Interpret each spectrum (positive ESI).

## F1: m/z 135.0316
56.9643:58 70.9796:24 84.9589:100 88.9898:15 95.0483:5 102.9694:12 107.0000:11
Losses from the precursor: C2H4 to 107.0000, C2H6O to 88.9898. RT = 10.2 min

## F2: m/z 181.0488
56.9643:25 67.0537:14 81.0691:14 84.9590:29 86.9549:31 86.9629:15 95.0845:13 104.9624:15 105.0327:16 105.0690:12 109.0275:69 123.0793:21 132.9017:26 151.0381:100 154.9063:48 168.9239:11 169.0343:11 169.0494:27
Losses from the precursor: CH2O to 151.0381. Low-mass fragments fit 109.0275 C6H5O2+, 105.0690 C8H9+, 67.0537 C5H7+. RT = 10.2 min

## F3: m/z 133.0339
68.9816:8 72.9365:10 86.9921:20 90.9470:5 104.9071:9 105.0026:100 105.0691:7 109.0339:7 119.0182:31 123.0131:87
Probably not a sample metabolite as such: magnesium adduct ion, MgC3H9O4+. RT = 10.2 min

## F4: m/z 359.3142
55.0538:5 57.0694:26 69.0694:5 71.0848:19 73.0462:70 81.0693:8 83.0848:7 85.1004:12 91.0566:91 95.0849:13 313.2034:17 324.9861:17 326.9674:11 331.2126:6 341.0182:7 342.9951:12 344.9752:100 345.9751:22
The ion is C21H43O4+. Some main peaks are unassigned, so the spectrum may be mixed. RT = 10.2 min

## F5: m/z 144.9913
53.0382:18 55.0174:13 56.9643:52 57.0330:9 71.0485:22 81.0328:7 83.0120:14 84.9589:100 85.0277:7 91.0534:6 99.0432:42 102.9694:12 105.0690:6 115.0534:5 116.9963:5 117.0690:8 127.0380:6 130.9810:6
Low-mass fragments fit 83.0120 C4H3O2+. RT = 10.2 min

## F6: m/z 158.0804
55.0537:15[C4H7+] 56.0490:28[C3H6N+] 56.9643:15 58.0647:12[C3H8N+] 68.0490:14[C4H6N+ (loss of C3H6O3)] 70.0644:31[C4H8N+ (loss of C3H4O3)] 71.0486:13[C4H7O+ (loss of C3H5NO2)] 81.0327:15[C5H5O+ (loss of C2H7NO2)] 82.0646:13[C5H8N+ (loss of C2H4O3)] 84.0436:28[C4H6NO+ (loss of C3H6O2)] 84.0800:16[C5H10N+ (loss of C2H2O3)] 84.9588:52 86.0594:13[C4H8NO+ (loss of C3H4O2)] 98.0592:54[C5H8NO+ (loss of C2H4O2)] 100.0750:17[C5H10NO+ (loss of C2H2O2)] 112.0746:35[C6H10NO+ (loss of CH2O2)] 130.0639:31 158.0801:100[precursor]
Ion C7H12NO3+, likely [M+H]+ of C7H11NO3; structure open. RT = 10.2 min

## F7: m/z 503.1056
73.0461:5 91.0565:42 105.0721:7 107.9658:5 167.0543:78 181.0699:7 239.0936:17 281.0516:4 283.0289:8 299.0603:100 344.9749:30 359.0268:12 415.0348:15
Likely siloxane background ion. RT = 10.2 min

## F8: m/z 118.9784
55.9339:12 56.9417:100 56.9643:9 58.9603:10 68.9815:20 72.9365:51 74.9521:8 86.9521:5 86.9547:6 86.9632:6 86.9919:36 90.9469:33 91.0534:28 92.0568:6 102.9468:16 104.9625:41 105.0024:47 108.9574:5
Probably not a sample metabolite as such: iron adduct ion, FeC2H7O2+. RT = 10.3 min

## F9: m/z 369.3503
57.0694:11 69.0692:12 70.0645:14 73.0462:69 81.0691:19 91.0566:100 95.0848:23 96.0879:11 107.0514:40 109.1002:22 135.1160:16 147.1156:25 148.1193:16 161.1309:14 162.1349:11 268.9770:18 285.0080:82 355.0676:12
Low-mass fragments fit 161.1309 C12H17+, 147.1156 C11H15+, 135.1160 C10H15+, 109.1002 C8H13+, 95.0848 C7H11+, 81.0691 C6H9+, 70.0645 C4H8N+, 69.0692 C5H9+, 57.0694 C4H9+. RT = 10.3 min

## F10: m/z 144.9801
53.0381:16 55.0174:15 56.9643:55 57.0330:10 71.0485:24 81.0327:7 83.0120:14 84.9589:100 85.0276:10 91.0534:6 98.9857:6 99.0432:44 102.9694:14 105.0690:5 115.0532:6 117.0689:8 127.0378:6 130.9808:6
Losses from the precursor: C2H2O to 102.9694, C2H4O2 to 84.9589. Low-mass fragments fit 83.0120 C4H3O2+. RT = 10.3 min

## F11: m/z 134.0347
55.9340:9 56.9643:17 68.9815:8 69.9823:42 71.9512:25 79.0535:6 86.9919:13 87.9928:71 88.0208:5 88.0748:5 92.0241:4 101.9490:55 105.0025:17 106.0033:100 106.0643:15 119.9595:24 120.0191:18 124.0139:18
Losses from the precursor: C2H4 to 106.0033, C2H6O to 87.9928. Low-mass fragments fit 79.0535 C6H7+. RT = 10.3 min

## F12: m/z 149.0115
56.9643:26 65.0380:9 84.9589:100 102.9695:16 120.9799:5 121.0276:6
Probably not a sample metabolite as such: calcium adduct ion, CaC3H9O4+. A better scan would help confirm this. RT = 10.3 min

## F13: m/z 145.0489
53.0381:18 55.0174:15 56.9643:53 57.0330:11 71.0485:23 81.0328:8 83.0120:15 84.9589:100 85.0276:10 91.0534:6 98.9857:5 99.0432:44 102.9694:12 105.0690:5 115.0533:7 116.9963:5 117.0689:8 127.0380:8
The ion is C6H9O4+. Some main peaks are unassigned, so the spectrum may be mixed. RT = 10.3 min

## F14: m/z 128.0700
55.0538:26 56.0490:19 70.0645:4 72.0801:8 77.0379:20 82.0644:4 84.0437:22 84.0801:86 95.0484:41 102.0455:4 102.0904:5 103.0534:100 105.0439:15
The ion is C6H10NO2+. RT = 10.3 min

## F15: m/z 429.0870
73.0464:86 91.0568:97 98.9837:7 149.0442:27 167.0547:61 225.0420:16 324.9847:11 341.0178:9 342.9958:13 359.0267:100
Likely siloxane background ion. RT = 10.3 min

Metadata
Sample origin: Homo sapiens
Mass spectrometer: Orbitrap Fusion Lumos
Preparation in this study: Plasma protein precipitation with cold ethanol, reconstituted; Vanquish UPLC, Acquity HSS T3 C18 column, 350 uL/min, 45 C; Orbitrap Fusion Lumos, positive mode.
Method: C18 HSS T3, positive mode
Material: plasma (NIST RM 8231 suite)
Group: suite 3 material A
Extract: cold ethanol protein precipitation
Title: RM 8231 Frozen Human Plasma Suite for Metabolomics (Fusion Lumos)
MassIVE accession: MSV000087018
